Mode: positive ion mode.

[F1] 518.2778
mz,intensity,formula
464.2457,19,C25H38NO5S+
447.2435,15,
446.2397,40,
357.2370,9,
341.2402,8,
340.2344,13,
339.2321,78,C23H31O2+
322.2248,26,
321.2210,100,C23H29O+
316.2336,8,
315.2340,10,C18H35O2S+
303.2071,19,
297.2184,47,
295.2029,11,
293.2281,13,
282.1882,12,C16H28NOS+
281.1878,20,
279.2130,28,C18H31S+
251.1795,10,C19H23+
223.1507,12,C14H23S+
215.1405,18,
213.1278,9,C15H17O+
211.1489,10,C16H19+
209.1309,10,
185.1332,13,C14H17+
173.1322,8,C13H17+
171.1137,7,
145.0270,8,
Call: Ion C25H44NO8S+, likely [M+H]+ of C25H43NO8S; structure open. It comes off at 3.1 min.
Structure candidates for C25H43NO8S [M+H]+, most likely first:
  CC(CC(=O)NCCS(=O)(=O)O)C1CCC2C3C(O)C(O)C4CC(O)CCC4(C)C3CC(O)C12C (in silico): 0.08
  CC(CCC(=O)NCCS(=O)(=O)O)C1CCC2C1C(O)CC1C2C(O)C(O)C2CC(O)CCC21C: 0.05
  CC(CC(=O)NCCS(=O)(=O)O)C1C(O)CC2C3C(O)C(O)C4CC(O)CCC4(C)C3CCC21C (in silico): 0.03
  none of these: 0.84

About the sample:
Species named by the depositors: Chordata
Acquired on: maXis
This injection: material: feces (bile acid extract); animal group: reptile; health: no disease reported; extract: methanol (100%); method: C18 reverse phase, ESI positive, maXis Impact HD
Data set: TEST Bile Acids
Keywords: Bile Acids
MassIVE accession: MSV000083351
